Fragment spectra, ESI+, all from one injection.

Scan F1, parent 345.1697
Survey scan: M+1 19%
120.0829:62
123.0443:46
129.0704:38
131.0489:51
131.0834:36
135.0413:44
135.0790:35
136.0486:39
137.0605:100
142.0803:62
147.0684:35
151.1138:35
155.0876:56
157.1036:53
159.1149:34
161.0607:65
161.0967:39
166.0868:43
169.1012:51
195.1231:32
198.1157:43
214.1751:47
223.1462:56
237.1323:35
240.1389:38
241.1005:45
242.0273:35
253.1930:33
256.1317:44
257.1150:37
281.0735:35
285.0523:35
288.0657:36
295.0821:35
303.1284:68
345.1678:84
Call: Assigned ions: 161.0607 C10H9O2+, 137.0605 C8H9O2+, 131.0489 C9H7O+. Tentative composition C20H25O5+. Much of the strong signal is not assigned to this ion. Elutes at 6.2 min. Collision energy 15.

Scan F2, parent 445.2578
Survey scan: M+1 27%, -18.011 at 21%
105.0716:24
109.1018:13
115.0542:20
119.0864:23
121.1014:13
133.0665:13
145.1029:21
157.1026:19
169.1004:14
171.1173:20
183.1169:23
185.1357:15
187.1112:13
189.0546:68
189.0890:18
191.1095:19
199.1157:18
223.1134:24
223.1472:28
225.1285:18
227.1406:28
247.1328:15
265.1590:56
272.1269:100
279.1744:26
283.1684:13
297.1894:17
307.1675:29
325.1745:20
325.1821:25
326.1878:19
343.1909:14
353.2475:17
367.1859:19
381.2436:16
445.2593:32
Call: Losses from the precursor: CH2O2 + H2O to 381.2436. Low-mass fragments fit 171.1173 C13H15+, 119.0864 C9H11+, 115.0542 C9H7+. Elutes at 6.2 min. Collision energy 15.

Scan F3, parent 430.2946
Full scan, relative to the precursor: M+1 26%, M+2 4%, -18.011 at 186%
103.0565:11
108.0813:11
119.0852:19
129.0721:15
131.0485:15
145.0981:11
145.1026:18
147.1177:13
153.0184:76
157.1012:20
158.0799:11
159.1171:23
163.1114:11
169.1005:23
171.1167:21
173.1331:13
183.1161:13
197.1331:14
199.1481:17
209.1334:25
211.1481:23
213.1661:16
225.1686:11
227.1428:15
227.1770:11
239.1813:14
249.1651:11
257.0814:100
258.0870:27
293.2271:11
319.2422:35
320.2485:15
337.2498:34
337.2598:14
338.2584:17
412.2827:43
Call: Losses from the precursor: H2O to 412.2827. Assigned ions: 412.2827 C26H38NO3+, 319.2422 C24H31+, 153.0184 C7H5O4+. Tentative composition C26H40NO4+. Elutes at 6.4 min. Collision energy 15.

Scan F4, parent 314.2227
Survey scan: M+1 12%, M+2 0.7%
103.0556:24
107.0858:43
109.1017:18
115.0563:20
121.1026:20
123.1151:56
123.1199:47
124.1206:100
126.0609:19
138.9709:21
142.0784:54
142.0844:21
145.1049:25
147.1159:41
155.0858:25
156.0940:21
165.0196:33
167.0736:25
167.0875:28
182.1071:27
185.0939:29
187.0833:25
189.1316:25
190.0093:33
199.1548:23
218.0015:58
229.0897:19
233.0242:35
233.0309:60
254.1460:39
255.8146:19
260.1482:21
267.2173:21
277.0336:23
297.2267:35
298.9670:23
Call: Tentative composition C17H30NO4+. What was isolated is the M+2 isotope of that ion. Elutes at 6.1 min. Collision energy 15.

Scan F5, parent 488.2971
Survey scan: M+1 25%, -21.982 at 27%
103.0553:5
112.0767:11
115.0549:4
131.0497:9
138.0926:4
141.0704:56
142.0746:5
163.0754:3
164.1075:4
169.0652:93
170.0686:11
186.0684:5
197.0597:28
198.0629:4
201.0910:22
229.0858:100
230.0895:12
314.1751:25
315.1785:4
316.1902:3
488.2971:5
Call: Peaks explained: 229.0858 C14H13O3+, 169.0652 C12H9O+, 141.0704 C11H9+. Tentatively glycocholic acid, CC(CCC(=O)NCC(=O)O)C1CCC2C3C(O)CC4CC(O)CCC4(C)C3CC(O)C12C or a related isomer (C26H43NO6, [M+Na]+). Likely class: Steroids and steroid derivatives. Elutes at 6.5 min. Collision energy 15.
Candidates for C26H43NO6 [M+Na]+, with the chance of each: glycohyocholic acid, CC(CCC(=O)NCC(=O)O)C1CCC2C3C(O)C(O)C4CC(O)CCC4(C)C3CCC12C, p=8%; glycocholic acid, CC(CCC(=O)NCC(=O)O)C1CCC2C3C(O)CC4CC(O)CCC4(C)C3CC(O)C12C, p=8%; other, p=84%

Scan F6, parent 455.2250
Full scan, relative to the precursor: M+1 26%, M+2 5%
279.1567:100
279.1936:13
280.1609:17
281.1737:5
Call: Losses from the precursor: C6H8O6 to 279.1936. Ion C21H36NaO9+, likely [M+Na]+ of C21H36O9; structure open. A better scan would help confirm this. Elutes at 6.1 min. Collision energy 15.

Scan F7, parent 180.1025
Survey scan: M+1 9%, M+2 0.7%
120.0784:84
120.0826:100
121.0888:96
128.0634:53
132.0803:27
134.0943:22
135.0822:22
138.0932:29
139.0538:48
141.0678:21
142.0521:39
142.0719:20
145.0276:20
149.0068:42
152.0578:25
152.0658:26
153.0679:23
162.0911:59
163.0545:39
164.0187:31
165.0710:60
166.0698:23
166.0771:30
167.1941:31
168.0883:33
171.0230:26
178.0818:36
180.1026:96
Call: Losses from the precursor: H2O to 162.0911, C2H2O to 138.0932, CH3NO to 135.0822, C2H4O2 to 120.0826. Ion C10H14NO2+, likely [M+H]+ of C10H13NO2; structure open. Much of the strong signal is not assigned to this ion. Elutes at 6.0 min. Collision energy 15.

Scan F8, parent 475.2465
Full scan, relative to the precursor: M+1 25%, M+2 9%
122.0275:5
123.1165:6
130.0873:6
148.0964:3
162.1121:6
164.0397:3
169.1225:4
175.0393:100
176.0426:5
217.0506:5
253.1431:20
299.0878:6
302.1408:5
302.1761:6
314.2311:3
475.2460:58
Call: Ion C22H39N2O7S+, likely [M+H]+ of C22H38N2O7S; structure open. A better scan would help confirm this. Elutes at 6.2 min. Collision energy 15.
Candidates for C22H38N2O7S [M+H]+, with the chance of each: CCCCCC=CC(CC(=O)OC(CC(=O)[O-])C[N+](C)(C)C)SCC(NC(C)=O)C(=O)O (in silico), p=12%; other, p=88%

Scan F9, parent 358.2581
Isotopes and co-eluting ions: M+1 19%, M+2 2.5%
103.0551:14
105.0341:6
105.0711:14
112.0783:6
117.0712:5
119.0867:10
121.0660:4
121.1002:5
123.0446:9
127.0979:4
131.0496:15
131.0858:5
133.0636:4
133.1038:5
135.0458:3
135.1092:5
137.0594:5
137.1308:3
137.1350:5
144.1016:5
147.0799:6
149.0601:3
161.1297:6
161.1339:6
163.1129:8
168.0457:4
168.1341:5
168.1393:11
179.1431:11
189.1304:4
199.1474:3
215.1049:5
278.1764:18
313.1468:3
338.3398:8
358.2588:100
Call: Low-mass fragments fit 119.0867 C9H11+, 105.0711 C8H9+, 103.0551 C8H7+. Elutes at 6.3 min. Collision energy 15.

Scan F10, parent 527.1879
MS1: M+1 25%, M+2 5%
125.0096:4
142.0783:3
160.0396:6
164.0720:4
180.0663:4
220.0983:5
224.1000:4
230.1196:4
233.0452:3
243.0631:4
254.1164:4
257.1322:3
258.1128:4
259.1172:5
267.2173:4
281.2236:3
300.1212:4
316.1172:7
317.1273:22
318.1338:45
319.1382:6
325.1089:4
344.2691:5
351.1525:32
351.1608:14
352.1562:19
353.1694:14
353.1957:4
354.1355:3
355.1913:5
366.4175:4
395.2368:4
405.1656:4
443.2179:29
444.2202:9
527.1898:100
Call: Tentative composition C26H32NaO10+. A better scan would help confirm this. Elutes at 6.0 min. Collision energy 15.

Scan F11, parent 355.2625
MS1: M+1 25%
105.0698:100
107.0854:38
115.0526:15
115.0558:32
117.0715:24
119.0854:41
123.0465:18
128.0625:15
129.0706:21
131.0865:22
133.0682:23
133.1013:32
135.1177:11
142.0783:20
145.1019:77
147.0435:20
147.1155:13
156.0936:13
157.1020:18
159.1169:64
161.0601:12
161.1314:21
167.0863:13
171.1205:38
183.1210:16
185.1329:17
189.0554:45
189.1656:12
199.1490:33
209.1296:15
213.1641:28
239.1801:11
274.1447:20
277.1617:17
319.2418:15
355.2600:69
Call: Losses from the precursor: 2 H2O to 319.2418. Fragments: 199.1490 C15H19+, 159.1169 C12H15+, 145.1019 C11H13+, 119.0854 C9H11+, 107.0854 C8H11+, 105.0698 C8H9+. Tentative composition C24H35O2+. Elutes at 6.3 min. Collision energy 15.

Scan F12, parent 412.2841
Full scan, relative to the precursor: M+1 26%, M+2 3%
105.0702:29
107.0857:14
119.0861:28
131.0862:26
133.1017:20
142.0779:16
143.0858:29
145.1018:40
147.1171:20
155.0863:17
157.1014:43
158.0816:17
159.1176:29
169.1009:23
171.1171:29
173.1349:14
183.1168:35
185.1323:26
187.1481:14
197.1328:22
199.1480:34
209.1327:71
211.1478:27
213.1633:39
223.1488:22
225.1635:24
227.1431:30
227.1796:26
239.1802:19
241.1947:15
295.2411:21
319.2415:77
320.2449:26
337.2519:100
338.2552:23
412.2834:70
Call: Losses from the precursor: C2H5NO2 to 337.2519. Assigned ions: 337.2519 C24H33O+, 319.2415 C24H31+, 209.1327 C16H17+. Ion C26H38NO3+, likely [M+H-2H2O]+ of C26H41NO5; structure open. Likely class: Steroids and steroid derivatives. Elutes at 6.4 min. Collision energy 15.

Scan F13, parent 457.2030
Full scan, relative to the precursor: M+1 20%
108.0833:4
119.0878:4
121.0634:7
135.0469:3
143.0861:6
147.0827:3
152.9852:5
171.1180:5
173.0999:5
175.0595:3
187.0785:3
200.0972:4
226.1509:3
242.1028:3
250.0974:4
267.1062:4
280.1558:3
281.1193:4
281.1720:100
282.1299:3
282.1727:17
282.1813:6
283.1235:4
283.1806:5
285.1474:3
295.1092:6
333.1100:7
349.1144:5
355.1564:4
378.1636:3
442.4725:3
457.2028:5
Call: Losses from the precursor: C6H8O6 to 281.1720. Low-mass fragments fit 143.0861 C11H11+. Elutes at 6.3 min. Collision energy 15.

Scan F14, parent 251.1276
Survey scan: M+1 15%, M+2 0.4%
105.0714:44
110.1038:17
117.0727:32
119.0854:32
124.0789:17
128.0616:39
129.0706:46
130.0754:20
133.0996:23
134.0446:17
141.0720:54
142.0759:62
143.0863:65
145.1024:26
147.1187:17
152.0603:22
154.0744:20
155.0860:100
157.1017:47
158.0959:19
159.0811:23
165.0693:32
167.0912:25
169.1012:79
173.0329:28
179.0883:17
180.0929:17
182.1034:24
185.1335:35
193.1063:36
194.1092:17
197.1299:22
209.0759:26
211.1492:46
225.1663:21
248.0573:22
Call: Losses from the precursor: C5H8O4 to 119.0854, C6H10O4 to 105.0714. The ion is C14H19O4+. Much of the strong signal is not assigned to this ion. Elutes at 6.4 min. Collision energy 15.

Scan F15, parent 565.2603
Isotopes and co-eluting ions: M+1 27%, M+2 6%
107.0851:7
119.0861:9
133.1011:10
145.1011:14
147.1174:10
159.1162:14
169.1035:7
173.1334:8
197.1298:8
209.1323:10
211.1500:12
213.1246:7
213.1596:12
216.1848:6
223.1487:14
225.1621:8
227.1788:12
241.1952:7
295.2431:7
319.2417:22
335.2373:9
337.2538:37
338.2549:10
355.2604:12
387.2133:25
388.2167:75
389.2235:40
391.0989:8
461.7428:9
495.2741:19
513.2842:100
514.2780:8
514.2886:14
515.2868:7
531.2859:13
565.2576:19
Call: Tentative composition C27H42NaO11+. A better scan would help confirm this. Elutes at 6.3 min. Collision energy 15.

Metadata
Mass spectrometer: Waters SYNAPT G2-S
